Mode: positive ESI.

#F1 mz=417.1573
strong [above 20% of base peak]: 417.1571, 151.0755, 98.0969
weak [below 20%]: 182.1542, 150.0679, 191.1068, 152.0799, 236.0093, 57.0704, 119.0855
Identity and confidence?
By mass alone: 119.0855 C9H11+, 98.0969 C6H12N+, 57.0704 C4H9+. No confident formula. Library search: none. RT = 9.8 min

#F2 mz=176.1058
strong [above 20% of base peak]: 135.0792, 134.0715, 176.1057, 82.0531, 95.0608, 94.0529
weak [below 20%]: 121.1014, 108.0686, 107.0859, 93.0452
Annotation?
By mass alone: 107.0859 C8H11+. No confident formula. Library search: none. RT = 9.8 min

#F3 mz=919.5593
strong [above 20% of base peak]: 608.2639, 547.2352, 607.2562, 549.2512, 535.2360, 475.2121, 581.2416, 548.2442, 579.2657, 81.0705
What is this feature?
By mass alone: 81.0705 C6H9+. No confident formula. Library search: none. RT = 9.9 min

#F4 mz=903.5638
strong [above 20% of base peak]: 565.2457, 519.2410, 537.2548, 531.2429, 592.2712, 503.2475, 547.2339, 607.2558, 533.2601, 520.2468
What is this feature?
No confident formula. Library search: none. RT = 9.8 min

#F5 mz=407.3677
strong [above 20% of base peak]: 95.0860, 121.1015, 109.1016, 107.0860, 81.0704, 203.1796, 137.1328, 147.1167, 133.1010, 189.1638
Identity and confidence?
By mass alone: 137.1328 C10H17+, 109.1016 C8H13+, 107.0860 C8H11+, 95.0860 C7H11+, 81.0704 C6H9+. No confident formula. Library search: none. RT = 9.7 min

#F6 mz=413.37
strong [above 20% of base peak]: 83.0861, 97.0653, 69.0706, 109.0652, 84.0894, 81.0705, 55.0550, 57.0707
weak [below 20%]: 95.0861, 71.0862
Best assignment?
By mass alone: 109.0652 C7H9O+, 97.0653 C6H9O+, 95.0861 C7H11+, 83.0861 C6H11+, 81.0705 C6H9+, 71.0862 C5H11+, 69.0706 C5H9+, 57.0707 C4H9+, 55.0550 C4H7+. No confident formula. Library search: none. RT = 9.7 min

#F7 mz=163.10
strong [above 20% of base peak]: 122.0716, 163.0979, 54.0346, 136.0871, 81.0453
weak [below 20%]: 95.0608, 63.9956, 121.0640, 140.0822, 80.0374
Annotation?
By mass alone: 95.0608 C5H7N2+, 81.0453 C4H5N2+, 54.0346 C3H4N+. No confident formula. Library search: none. RT = 9.8 min

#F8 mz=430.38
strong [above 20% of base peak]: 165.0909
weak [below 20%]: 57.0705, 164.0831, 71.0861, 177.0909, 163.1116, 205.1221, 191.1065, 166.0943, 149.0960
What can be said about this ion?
By mass alone: 71.0861 C5H11+, 57.0705 C4H9+. No confident formula. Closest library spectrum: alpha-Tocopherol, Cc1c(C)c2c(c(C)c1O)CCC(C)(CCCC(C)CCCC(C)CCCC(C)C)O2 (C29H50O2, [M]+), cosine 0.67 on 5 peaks; too weak to name it. RT = 9.7 min

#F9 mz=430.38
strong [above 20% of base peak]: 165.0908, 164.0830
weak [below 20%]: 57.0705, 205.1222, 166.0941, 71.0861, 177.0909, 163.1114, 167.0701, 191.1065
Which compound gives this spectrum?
By mass alone: 71.0861 C5H11+, 57.0705 C4H9+. No confident formula. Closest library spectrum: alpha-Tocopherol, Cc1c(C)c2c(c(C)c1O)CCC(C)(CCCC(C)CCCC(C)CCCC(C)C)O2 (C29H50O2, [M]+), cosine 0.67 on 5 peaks; too weak to name it. RT = 9.8 min

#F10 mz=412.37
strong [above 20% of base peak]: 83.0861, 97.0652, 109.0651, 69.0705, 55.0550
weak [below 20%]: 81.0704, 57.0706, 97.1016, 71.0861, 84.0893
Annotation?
By mass alone: 109.0651 C7H9O+, 97.1016 C7H13+, 97.0652 C6H9O+, 83.0861 C6H11+, 81.0704 C6H9+, 71.0861 C5H11+, 69.0705 C5H9+, 57.0706 C4H9+, 55.0550 C4H7+. No confident formula. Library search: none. RT = 9.7 min

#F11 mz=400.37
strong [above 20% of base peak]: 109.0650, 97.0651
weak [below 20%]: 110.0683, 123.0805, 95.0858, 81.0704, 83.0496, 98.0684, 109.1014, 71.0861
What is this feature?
By mass alone: 109.1014 C8H13+, 97.0651 C6H9O+, 95.0858 C7H11+, 83.0496 C5H7O+, 81.0704 C6H9+, 71.0861 C5H11+. No confident formula. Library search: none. RT = 9.7 min

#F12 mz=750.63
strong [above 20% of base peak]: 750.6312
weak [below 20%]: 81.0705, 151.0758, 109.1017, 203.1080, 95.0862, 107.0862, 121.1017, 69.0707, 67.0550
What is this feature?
By mass alone: 109.1017 C8H13+, 107.0862 C8H11+, 95.0862 C7H11+, 81.0705 C6H9+, 69.0707 C5H9+, 67.0550 C5H7+. No confident formula. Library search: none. RT = 9.7 min

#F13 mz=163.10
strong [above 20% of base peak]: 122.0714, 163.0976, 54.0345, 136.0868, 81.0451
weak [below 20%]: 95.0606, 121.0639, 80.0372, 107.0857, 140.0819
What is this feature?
By mass alone: 107.0857 C8H11+, 95.0606 C5H7N2+, 81.0451 C4H5N2+, 54.0345 C3H4N+. No confident formula. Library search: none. RT = 9.8 min

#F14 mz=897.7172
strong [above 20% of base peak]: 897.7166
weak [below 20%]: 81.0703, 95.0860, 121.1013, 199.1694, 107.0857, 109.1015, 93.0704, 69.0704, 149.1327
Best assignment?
By mass alone: 149.1327 C11H17+, 109.1015 C8H13+, 107.0857 C8H11+, 95.0860 C7H11+, 93.0704 C7H9+, 81.0703 C6H9+, 69.0704 C5H9+. No confident formula. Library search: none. RT = 9.8 min

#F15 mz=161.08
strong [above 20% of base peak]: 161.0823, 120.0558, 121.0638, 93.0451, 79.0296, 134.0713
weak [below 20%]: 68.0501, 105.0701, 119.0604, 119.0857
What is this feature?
By mass alone: 93.0451 C5H5N2+, 68.0501 C4H6N+. No confident formula. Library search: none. RT = 9.9 min

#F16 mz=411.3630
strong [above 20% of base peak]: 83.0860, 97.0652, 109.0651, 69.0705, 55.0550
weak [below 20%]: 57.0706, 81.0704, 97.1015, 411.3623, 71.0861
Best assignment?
By mass alone: 109.0651 C7H9O+, 97.1015 C7H13+, 97.0652 C6H9O+, 83.0860 C6H11+, 81.0704 C6H9+, 71.0861 C5H11+, 69.0705 C5H9+, 57.0706 C4H9+, 55.0550 C4H7+. No confident formula. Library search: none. RT = 9.7 min

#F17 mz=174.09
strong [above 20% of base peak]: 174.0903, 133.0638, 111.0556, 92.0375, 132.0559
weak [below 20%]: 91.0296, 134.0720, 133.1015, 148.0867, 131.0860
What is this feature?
By mass alone: 131.0860 C10H11+. No confident formula. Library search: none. RT = 9.7 min

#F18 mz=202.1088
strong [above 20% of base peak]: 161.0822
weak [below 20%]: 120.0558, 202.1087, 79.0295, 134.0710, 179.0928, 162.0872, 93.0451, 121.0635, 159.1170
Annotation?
By mass alone: 134.0710 C7H8N3+, 79.0295 C4H3N2+. No confident formula. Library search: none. RT = 9.8 min

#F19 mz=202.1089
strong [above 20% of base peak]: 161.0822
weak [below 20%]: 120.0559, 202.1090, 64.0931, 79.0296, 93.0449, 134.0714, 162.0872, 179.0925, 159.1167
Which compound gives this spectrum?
By mass alone: 93.0449 C5H5N2+. No confident formula. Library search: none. RT = 9.7 min

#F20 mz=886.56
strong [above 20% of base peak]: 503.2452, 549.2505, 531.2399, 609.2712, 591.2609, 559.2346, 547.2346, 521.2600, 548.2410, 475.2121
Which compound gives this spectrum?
Best ion formula, uncertain: C55H73N4O6+. What was isolated is the M+1 isotope of that ion. Estimated probability 0.57. RT = 9.9 min

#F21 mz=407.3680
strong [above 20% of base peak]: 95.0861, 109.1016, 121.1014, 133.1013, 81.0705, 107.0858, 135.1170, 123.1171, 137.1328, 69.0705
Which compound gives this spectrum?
By mass alone: 137.1328 C10H17+, 109.1016 C8H13+, 107.0858 C8H11+, 95.0861 C7H11+, 81.0705 C6H9+, 69.0705 C5H9+. No confident formula. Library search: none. RT = 9.8 min

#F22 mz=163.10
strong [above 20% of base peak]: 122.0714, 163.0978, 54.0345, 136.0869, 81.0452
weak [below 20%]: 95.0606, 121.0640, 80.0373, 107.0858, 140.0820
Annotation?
By mass alone: 107.0858 C8H11+, 95.0606 C5H7N2+, 81.0452 C4H5N2+, 54.0345 C3H4N+. No confident formula. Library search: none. RT = 9.7 min

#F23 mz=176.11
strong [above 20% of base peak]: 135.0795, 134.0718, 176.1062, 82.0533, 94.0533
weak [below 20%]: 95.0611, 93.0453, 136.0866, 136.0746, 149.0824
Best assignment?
No confident formula. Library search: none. RT = 9.9 min

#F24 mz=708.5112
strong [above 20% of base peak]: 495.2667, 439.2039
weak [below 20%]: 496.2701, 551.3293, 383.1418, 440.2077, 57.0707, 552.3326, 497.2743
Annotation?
No confident formula. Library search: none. RT = 10.0 min

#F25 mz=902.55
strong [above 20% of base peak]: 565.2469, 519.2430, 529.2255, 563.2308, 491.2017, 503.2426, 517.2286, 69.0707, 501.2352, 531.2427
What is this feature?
Best ion formula, uncertain: C55H73N4O7+. What was isolated is the M+1 isotope of that ion. Estimated probability 0.63. RT = 9.9 min

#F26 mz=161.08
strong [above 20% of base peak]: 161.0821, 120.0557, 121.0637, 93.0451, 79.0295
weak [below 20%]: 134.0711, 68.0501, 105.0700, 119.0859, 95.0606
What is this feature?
By mass alone: 95.0606 C5H7N2+, 93.0451 C5H5N2+, 79.0295 C4H3N2+, 68.0501 C4H6N+. No confident formula. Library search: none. RT = 9.7 min

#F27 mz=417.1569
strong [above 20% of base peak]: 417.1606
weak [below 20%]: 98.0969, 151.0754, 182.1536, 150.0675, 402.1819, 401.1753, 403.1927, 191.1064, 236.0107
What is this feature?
By mass alone: 98.0969 C6H12N+. No confident formula. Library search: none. RT = 9.9 min

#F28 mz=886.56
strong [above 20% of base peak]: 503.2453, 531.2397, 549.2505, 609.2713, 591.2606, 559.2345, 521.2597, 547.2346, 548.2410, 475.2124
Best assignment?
Best ion formula, uncertain: C55H73N4O6+. What was isolated is the M+1 isotope of that ion. Estimated probability 0.72. RT = 9.8 min

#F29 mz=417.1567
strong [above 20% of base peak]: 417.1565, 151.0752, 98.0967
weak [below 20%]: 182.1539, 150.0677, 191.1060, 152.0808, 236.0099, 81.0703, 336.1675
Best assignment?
By mass alone: 98.0967 C6H12N+, 81.0703 C6H9+. No confident formula. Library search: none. RT = 9.7 min

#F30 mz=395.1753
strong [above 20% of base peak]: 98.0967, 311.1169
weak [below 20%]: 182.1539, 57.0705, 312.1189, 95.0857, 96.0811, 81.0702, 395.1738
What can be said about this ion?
By mass alone: 98.0967 C6H12N+. No confident formula. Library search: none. RT = 9.8 min

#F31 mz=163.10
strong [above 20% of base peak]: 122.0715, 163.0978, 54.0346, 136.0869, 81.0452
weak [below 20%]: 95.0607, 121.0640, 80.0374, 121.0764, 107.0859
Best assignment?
By mass alone: 121.0764 C7H9N2+, 107.0859 C8H11+, 95.0607 C5H7N2+, 81.0452 C4H5N2+, 54.0346 C3H4N+. No confident formula. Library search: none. RT = 9.9 min

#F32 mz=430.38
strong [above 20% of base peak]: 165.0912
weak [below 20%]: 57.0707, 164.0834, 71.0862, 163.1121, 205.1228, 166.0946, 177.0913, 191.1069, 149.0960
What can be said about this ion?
By mass alone: 163.1121 C11H15O+, 71.0862 C5H11+, 57.0707 C4H9+. No confident formula. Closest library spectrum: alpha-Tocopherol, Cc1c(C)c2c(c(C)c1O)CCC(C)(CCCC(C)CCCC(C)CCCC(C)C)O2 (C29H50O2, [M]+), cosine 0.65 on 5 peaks; too weak to name it. RT = 9.7 min

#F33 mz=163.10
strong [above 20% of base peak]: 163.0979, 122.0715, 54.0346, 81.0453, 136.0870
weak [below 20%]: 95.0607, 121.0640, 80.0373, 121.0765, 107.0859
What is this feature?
By mass alone: 121.0765 C7H9N2+, 107.0859 C8H11+, 95.0607 C5H7N2+, 81.0453 C4H5N2+, 54.0346 C3H4N+. No confident formula. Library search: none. RT = 9.7 min

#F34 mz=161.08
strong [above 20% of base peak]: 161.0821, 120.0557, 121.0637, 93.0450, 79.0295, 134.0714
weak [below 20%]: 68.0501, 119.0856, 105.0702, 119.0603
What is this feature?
By mass alone: 93.0450 C5H5N2+, 79.0295 C4H3N2+, 68.0501 C4H6N+. No confident formula. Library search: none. RT = 9.8 min

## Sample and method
Sample origin: Euphorbiaceae
Mass spectrometer: Q-Exactive Plus
Preparation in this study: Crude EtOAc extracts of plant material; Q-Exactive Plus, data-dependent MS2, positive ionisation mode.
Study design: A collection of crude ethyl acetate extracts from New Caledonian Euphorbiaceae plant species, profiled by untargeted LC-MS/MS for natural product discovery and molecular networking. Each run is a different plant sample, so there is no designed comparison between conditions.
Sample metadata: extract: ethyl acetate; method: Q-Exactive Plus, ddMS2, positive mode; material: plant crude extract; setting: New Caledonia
Project: New Caledonian Euphorbiaceae part1
